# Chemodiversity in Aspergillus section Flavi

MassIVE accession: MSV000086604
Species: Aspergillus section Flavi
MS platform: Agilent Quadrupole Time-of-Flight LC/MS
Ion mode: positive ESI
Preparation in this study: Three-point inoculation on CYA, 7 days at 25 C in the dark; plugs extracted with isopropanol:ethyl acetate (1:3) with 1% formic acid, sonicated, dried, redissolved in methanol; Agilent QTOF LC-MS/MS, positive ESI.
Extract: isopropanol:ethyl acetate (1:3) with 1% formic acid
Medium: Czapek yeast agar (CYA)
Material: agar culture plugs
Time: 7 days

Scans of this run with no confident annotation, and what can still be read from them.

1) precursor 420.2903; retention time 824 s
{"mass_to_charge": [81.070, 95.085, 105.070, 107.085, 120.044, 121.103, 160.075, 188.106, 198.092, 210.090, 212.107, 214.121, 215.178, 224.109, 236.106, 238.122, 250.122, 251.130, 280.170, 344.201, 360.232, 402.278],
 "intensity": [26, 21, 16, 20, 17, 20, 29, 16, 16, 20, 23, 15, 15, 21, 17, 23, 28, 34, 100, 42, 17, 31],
 "assignment": ["C6H9+", "C7H11+", "C8H9+", "C8H11+", "C7H6NO+", "", "C10H10NO+", "C12H14NO+", "C13H12NO+", "C14H12NO+", "C14H14NO+", "", "C16H23+", "", "C16H14NO+", "C16H16NO+", "C17H16NO+", "C17H17NO+•", "C19H22NO+", "", "C25H30NO+ loss of C3H8O", "C28H36NO+ loss of H2O"]}
Assignment: Ion formula probably C28H38NO2+. A better scan would help confirm this.

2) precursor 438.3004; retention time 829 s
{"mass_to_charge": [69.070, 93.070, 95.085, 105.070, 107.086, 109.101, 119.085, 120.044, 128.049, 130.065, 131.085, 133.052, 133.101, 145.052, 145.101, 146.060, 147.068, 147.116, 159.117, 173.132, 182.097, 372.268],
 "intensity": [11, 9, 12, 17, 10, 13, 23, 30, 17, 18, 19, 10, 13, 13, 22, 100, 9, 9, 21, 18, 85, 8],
 "assignment": ["C5H9+", "C7H9+", "C7H11+", "C8H9+", "C8H11+", "C8H13+", "C9H11+", "C7H6NO+", "C9H6N+", "C9H8N+", "C10H11+", "C8H7NO+•", "C10H13+", "C9H7NO+•", "C11H13+", "C9H8NO+", "", "C11H15+", "C12H15+", "C13H17+", "C13H12N+", "C27H34N+ loss of CH6O3"]}
Assignment: C28H40NO3+; most likely C28H39NO3 as [M+H]+. No structure assigned.

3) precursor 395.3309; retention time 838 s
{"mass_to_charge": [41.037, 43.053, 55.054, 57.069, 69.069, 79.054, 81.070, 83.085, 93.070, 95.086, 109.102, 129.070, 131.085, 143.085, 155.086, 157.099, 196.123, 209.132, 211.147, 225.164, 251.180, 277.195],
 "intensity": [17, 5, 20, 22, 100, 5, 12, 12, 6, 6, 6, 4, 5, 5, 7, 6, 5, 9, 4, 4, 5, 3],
 "assignment": ["", "C3H7+", "C4H7+", "C4H9+", "C5H9+", "C6H7+", "C6H9+", "C6H11+", "C7H9+", "C7H11+", "C8H13+", "", "C10H11+", "C11H11+", "C12H11+", "", "", "C16H17+", "", "", "C19H23+", ""]}
Assignment: C28H43O+; most likely C28H42O as [M+H]+. No structure assigned.
Possible structures (probability): CC(C)C(C)C=CC(C)C1CC=C2C3=C(CCC21C)C1(C)CCC(O)CC1=CC3 as [M+H]+ 0.30 | Cc1c2c(cc3c1CCC1(C)C3CCC1C(C)C=CC(C)C(C)C)CC(O)CC2 as [M+H]+ 0.08 | Cerevisterol, CC(C)C(C)C=CC(C)C1CCC2C3=CC(O)C4(O)CC(O)CCC4(C)C3CCC21C as [M+H-2H2O]+ 0.05 | not listed 0.57

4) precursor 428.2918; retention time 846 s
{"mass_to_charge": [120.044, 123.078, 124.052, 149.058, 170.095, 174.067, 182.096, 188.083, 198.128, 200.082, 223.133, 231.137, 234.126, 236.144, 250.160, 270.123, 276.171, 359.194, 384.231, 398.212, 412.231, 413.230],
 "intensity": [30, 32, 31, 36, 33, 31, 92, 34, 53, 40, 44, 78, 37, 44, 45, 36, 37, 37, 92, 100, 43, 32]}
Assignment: The ion is C28H39NNaO+. Another ion of the same compound would help confirm this.

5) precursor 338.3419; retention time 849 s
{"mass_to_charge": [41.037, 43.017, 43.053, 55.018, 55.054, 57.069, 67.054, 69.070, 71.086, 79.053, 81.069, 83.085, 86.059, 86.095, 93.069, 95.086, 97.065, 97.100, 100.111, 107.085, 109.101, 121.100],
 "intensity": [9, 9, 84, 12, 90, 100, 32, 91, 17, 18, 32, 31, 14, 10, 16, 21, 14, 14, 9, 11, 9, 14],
 "assignment": ["", "C2H3O+", "C3H7+", "C3H3O+", "C4H7+", "C4H9+", "C5H7+", "C5H9+", "C5H11+", "C6H7+", "C6H9+", "C6H11+", "C4H8NO+", "", "", "C7H11+", "C6H9O+", "C7H13+", "", "C8H11+", "C8H13+", ""]}
Assignment: Tentatively the lipid FA 22:1 amide (C22H43NO, [M+H]+).

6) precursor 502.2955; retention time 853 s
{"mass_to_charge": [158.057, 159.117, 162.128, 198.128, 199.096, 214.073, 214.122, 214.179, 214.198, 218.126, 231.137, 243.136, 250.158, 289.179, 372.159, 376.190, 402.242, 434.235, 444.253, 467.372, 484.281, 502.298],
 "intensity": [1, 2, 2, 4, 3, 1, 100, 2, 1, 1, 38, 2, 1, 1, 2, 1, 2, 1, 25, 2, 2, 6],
 "assignment": ["", "", "", "", "", "", "C14H16NO+", "", "", "", "C15H19O2+", "", "", "", "", "", "", "", "C29H34NO3+ loss of C3H6O", "", "", "C32H40NO4+ precursor"]}
Assignment: Ion formula probably C32H40NO4+. Class: Naphthopyrans.

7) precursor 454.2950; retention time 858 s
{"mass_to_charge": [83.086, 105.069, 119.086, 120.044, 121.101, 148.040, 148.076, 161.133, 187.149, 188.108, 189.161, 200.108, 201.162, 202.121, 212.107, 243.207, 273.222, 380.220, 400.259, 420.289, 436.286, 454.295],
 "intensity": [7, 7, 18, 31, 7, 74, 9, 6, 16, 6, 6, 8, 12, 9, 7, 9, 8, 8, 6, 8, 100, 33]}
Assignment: Ion formula probably C28H40NO4+.

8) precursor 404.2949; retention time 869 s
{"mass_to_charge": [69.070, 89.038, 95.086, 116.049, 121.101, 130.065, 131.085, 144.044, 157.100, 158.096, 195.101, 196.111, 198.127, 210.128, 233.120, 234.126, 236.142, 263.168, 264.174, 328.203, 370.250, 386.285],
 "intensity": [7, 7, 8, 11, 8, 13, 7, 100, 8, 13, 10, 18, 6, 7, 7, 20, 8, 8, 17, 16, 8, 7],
 "assignment": ["C5H9+", "C7H5+", "C7H11+", "C8H6N+", "C9H13+", "C9H8N+", "C10H11+", "C9H6NO+", "", "C11H12N+", "", "C14H14N+", "C14H16N+", "", "", "", "C17H18N+", "", "C19H22N+", "", "", "C28H36N+ loss of H2O"]}
Assignment: C28H38NO+; most likely C28H37NO as [M+H]+. No structure assigned. A better scan would help confirm this.
Possible structures for C28H37NO [M+H]+ (probability): C=C(C)C1=C(c2c[nH]c3ccccc23)C2C(C)CCC3(C)C(C)CCC(O)C23CC1 0.11 | CC1CCC2(C)C(C)CCC(O)C23CCC2=C(c4c[nH]c5cccc(c45)C2(C)C)C13 0.03 | not listed 0.86

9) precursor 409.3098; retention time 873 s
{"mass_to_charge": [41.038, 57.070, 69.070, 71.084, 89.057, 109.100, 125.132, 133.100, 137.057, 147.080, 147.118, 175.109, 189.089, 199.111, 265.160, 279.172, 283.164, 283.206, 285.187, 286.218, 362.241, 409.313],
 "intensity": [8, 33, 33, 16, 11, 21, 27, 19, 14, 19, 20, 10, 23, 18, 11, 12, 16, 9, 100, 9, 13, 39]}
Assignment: Ion formula probably C28H41O2+. A better scan would help confirm this.

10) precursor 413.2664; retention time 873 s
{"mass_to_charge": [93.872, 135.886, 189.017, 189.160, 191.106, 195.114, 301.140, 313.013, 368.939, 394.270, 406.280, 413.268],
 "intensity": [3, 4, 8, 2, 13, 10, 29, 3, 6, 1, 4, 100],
 "assignment": ["", "", "", "", "C12H15O2+", "", "C16H22NaO4+", "", "", "", "", "C24H38NaO4+ precursor"]}
Assignment: Tentatively Dioctyl Phthalate, CCCCCCCCOC(=O)c1ccccc1C(=O)OCCCCCCCC or a related isomer (C24H38O4, [M+Na]+).
Possible structures for C24H38O4 [M+Na]+ (probability): Dioctyl Phthalate, CCCCCCCCOC(=O)c1ccccc1C(=O)OCCCCCCCC 0.61 | Diisooctyl phthalate, CC(C)CCCCCOC(=O)c1ccccc1C(=O)OCCCCCC(C)C 0.08 | not listed 0.31

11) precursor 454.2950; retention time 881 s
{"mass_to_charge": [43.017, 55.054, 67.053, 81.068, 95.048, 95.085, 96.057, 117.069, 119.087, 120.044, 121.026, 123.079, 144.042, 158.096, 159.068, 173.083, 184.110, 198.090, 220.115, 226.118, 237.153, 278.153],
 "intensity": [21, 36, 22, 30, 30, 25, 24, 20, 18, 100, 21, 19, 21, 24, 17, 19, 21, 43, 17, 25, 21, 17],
 "assignment": ["C2H3O+", "C4H7+", "", "", "", "C7H11+", "", "C9H9+", "", "C7H6NO+", "", "C8H11O+", "", "C11H12N+", "C10H9NO+•", "C11H11NO+•", "", "C13H12NO+", "", "", "", "C19H20NO+"]}
Assignment: Ion formula probably C28H40NO4+.

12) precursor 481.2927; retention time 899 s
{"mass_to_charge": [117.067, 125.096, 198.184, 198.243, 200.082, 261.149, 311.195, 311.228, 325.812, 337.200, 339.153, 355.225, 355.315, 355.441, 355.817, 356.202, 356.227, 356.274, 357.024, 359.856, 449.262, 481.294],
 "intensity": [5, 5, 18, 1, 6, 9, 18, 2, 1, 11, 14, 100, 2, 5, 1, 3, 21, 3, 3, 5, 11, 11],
 "assignment": ["", "C8H13O+", "", "", "", "C16H21O3+", "", "", "", "C19H29O5+", "", "", "", "", "", "", "", "", "", "", "", "C28H42NaO5+ precursor"]}
Assignment: C28H42NaO5+; most likely C28H42O5 as [M+Na]+. No structure assigned. A better scan would help confirm this.
Possible structures for C28H42O5 [M+Na]+ (probability): Chaxine B, CC(C)C(C)C=CC(C)C1CCC2C(=CC(=O)OC3(C)CCC(O)CC3=O)C(=O)CCC21C 0.29 | not listed 0.71

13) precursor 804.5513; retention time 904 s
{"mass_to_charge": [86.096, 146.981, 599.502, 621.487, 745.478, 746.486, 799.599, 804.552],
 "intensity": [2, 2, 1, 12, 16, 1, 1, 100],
 "assignment": ["C5H12N+", "C2H5NaO4P+", "", "", "C41H71NaO8P+ loss of C3H9N", "", "", "C44H80NNaO8P+ precursor"]}
Assignment: C44H80NNaO8P+; most likely C44H80NO8P as [M+Na]+. No structure assigned.

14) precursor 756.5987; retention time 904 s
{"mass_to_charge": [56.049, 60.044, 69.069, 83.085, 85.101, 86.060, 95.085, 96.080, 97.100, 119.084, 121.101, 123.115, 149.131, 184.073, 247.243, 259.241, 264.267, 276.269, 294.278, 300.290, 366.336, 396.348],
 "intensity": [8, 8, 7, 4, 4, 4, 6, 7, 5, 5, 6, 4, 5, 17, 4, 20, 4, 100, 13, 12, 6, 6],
 "assignment": ["C3H6N+", "C2H6NO+", "C5H9+", "C6H11+", "C6H13+", "C4H8NO+", "C7H11+", "C6H10N+", "C7H13+", "", "C9H13+", "", "C11H17+", "C9H12O4+•", "", "C19H31+", "C18H34N+", "C19H34N+", "C19H36NO+", "C18H38NO2+", "C23H44NO2+", "C24H46NO3+"]}
Assignment: C43H82NO9+; most likely C43H81NO9 as [M+H]+. No structure assigned.

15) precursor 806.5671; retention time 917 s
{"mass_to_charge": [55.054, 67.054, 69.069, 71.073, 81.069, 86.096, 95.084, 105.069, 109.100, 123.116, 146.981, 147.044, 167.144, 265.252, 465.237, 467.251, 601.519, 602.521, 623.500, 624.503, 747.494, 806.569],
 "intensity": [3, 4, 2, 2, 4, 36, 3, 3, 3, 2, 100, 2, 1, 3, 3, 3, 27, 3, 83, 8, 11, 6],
 "assignment": ["", "C5H7+", "", "", "", "C5H12N+", "", "", "", "", "C2H5NaO4P+", "", "", "", "", "", "C39H69O4+", "", "", "", "C41H73NaO8P+ loss of C3H9N", "C44H82NNaO8P+ precursor"]}
Assignment: Ion formula probably C44H82NNaO8P+. Class: Glycerophospholipids.

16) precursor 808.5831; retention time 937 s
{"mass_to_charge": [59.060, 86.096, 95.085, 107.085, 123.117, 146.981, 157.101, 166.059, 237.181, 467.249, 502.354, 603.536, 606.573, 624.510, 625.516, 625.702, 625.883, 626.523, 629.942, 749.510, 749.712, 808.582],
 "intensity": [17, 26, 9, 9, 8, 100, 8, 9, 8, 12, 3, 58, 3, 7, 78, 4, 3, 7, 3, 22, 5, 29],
 "assignment": ["", "C5H12N+", "C7H11+", "C8H11+", "C9H15+", "C2H5NaO4P+", "C12H13+", "", "", "", "", "", "", "", "", "", "", "C35H74NNaO4P+", "", "C41H75NaO8P+ loss of C3H9N", "", "C44H84NNaO8P+ precursor"]}
Assignment: Ion formula probably C44H84NNaO8P+.

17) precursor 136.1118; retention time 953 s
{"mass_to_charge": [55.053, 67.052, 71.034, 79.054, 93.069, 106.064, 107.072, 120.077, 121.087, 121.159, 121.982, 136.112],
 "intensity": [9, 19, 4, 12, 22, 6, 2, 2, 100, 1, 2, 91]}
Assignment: The ion is C9H14N+. A better scan would help confirm this.

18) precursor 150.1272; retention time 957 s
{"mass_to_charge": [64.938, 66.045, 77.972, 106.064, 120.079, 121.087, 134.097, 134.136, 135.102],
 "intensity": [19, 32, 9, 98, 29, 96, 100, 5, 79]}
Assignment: The ion is C10H16N+. A better scan would help confirm this. Much of the strong signal is not assigned to this ion.

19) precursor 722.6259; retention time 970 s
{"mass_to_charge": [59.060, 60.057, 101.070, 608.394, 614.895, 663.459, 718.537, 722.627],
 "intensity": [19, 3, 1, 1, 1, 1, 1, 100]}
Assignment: The ion is C42H85NNaO6+. Another ion of the same compound would help confirm this.

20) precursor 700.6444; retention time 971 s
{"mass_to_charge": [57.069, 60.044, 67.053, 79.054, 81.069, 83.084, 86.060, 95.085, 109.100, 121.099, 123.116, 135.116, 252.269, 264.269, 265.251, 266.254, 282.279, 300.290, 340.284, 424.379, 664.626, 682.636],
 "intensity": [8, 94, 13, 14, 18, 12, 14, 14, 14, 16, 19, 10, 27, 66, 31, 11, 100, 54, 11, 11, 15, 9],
 "assignment": ["", "C2H6NO+", "C5H7+", "C6H7+", "C6H9+", "C6H11+", "C4H8NO+", "C7H11+", "C8H13+", "", "C9H15+", "C10H15+", "C17H34N+", "C18H34N+", "C18H33O+", "", "C18H36NO+", "C18H38NO2+", "C20H38NO3+", "", "", ""]}
Assignment: C42H86NO6+; most likely C42H85NO6 as [M+H]+. No structure assigned.

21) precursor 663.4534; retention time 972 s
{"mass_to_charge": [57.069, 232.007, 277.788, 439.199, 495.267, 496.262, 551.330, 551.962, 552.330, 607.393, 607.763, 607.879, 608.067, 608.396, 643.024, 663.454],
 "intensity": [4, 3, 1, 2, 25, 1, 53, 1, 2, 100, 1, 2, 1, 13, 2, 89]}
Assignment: The ion is C42H64O4P+. A better scan would help confirm this.

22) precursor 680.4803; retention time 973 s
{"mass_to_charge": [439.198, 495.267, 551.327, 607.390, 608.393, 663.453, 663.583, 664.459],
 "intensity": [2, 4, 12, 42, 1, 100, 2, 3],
 "assignment": ["", "", "C34H48O4P+", "C38H56O4P+ loss of C4H11N", "", "C42H64O4P+ loss of NH3", "", ""]}
Assignment: Ion formula probably C42H67NO4P+. Another ion of the same compound would help confirm this.
